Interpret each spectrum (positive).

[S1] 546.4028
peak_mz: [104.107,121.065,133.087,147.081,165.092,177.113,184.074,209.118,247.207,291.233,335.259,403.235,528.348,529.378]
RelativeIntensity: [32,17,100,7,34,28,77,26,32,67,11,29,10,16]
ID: Mass differences fit NH3 to 529.378. By mass alone: 133.087 C6H13O3+, 121.065 C8H9O+, 104.107 C5H14NO+. Possible markers: 133.087 (polyethylene glycol unit), 104.107 (choline). Formula: undetermined. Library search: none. It comes off at 447 s.

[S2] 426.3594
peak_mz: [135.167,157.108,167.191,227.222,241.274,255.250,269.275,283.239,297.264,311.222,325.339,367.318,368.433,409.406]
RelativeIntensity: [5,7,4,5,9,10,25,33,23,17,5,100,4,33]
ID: Best ion formula, uncertain: C25H48NO4+. A better scan would help confirm this. It comes off at 461 s.

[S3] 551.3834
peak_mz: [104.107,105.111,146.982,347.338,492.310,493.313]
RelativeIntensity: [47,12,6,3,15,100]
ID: Mass differences fit C3H9N to 492.310. Best ion formula, uncertain: C32H52N2NaO4+. This ion alone may not settle the call. It comes off at 479 s.

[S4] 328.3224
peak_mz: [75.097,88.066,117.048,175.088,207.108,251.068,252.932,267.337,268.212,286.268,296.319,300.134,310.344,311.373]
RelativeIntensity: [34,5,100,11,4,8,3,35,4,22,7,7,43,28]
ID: Best ion formula, uncertain: C20H42NO2+. Much of the strong signal is not assigned to this ion. It comes off at 458 s.

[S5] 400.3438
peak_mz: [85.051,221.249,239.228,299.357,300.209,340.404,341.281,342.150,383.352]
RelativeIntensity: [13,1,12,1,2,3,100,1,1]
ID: Best ion formula, uncertain: C23H46NO4+. Much of the strong signal is not assigned to this ion. It comes off at 446 s.

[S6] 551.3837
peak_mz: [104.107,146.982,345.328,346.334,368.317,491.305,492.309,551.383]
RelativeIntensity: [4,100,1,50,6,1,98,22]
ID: Mass differences fit C3H9N to 492.309. Best ion formula, uncertain: C32H52N2NaO4+. This ion alone may not settle the call. It comes off at 457 s.

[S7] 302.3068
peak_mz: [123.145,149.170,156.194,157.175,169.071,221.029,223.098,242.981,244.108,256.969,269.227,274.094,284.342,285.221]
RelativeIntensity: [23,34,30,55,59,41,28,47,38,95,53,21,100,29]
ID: The ion is C18H40NO2+. Much of the strong signal is not assigned to this ion. It comes off at 450 s.

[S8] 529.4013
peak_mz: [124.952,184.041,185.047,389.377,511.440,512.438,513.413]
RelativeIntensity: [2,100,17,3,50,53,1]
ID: Best ion formula, uncertain: C32H53N2O4+. A better scan would help confirm this. It comes off at 464 s.

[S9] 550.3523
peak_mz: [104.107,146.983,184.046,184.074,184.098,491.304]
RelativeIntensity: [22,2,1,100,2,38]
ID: Peaks explained: 184.074 C5H15NO4P+, 104.107 C5H14NO+. C27H53NO8P+; most likely C27H52NO8P as [M+H]+. No structure assigned. It comes off at 473 s.
Ranked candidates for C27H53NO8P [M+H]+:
CCCCCCCCC=CCCCCCCCC(=O)OCC(COP(=O)(O)OCC[N+](C)(C)C)OC=O (0.18)
CCCCCCCCC=CCCCCCCCC(=O)OC(COC=O)COP(=O)(O)OCC[N+](C)(C)C (0.06)
something else (0.76)

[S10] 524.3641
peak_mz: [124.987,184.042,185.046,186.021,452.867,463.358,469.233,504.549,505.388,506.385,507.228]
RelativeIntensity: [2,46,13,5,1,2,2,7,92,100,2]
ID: The ion is C26H53NO7P+. The selected precursor is its M+2 isotope peak. It comes off at 480 s.

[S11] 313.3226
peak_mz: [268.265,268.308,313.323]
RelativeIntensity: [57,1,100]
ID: Mass differences fit C2H7N to 268.265. C19H41N2O+; most likely C19H40N2O as [M+H]+. No structure assigned. It comes off at 465 s.
Ranked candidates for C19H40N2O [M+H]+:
N-[3-(dimethylamino)propyl]tetradecanamide, CCCCCCCCCCCCCC(=O)NCCCN(C)C (0.43)
N-[3-(dimethylamino)propyl]-2-hexyloctanamide, CCCCCCC(CCCCCC)C(=O)NCCCN(C)C (0.06)
N-[2-(dimethylamino)ethyl]-N-methyltetradecanamide, CCCCCCCCCCCCCC(=O)N(C)CCN(C)C (0.04)
N-[2-(dimethylamino)ethyl]pentadecanamide, CCCCCCCCCCCCCCC(=O)NCCN(C)C (0.03)
something else (0.44)

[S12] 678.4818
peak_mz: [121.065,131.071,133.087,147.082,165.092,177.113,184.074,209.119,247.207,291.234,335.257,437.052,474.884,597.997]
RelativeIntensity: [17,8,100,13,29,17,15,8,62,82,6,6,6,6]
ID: Tentatively CCCCCCCCCc1ccc(OCCOCCOCCOCCOCCOCCOCCOCCOCCOCCO)cc1 or a related isomer (C35H64O11, [M+NH4]+). Likely class: Phenol ethers. It comes off at 453 s.
Ranked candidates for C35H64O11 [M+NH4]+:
CCCCCCCCCc1ccc(OCCOCCOCCOCCOCCOCCOCCOCCOCCOCCO)cc1 (0.34)
CC(C)CC(C)CC(C)c1ccc(OCCOCCOCCOCCOCCOCCOCCOCCOCCOCCO)cc1 (0.06)
CCC(C)CCC(CC)c1ccc(OCCOCCOCCOCCOCCOCCOCCOCCOCCOCCO)cc1 (0.06)
CCCCCCC(C)(C)c1ccc(OCCOCCOCCOCCOCCOCCOCCOCCOCCOCCO)cc1 (0.04)
CC(C)CCCCCCc1ccc(OCCOCCOCCOCCOCCOCCOCCOCCOCCOCCO)cc1 (0.03)
something else (0.47)

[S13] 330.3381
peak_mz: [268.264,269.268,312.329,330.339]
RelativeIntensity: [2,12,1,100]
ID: The ion is C20H44NO2+. A better scan would help confirm this. It comes off at 450 s.

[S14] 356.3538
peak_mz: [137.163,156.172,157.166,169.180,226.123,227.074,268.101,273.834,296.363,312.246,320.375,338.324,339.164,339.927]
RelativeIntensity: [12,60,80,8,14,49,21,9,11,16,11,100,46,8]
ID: Best ion formula, uncertain: C22H46NO2+. Much of the strong signal is not assigned to this ion. It comes off at 452 s.

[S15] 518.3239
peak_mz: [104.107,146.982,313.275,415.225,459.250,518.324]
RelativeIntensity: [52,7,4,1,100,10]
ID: Mass differences fit C3H9N to 459.250. Assigned ions: 459.250 C21H41NaO7P+, 313.275 C19H37O3+, 146.982 C2H5NaO4P+, 104.107 C5H14NO+. Likely the lipid LPC 16:0 (C24H50NO7P, [M+Na]+). It comes off at 462 s.

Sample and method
Organism or sample type: Homo sapiens
Mass spectrometer: LTQ Orbitrap Velos
Preparation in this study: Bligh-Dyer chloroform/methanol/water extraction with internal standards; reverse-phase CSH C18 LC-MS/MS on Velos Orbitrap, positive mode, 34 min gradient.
Time: 48 h
Treatment: viral protein NSP11 plasmid
Material: cells
Strain: HEK293T
Data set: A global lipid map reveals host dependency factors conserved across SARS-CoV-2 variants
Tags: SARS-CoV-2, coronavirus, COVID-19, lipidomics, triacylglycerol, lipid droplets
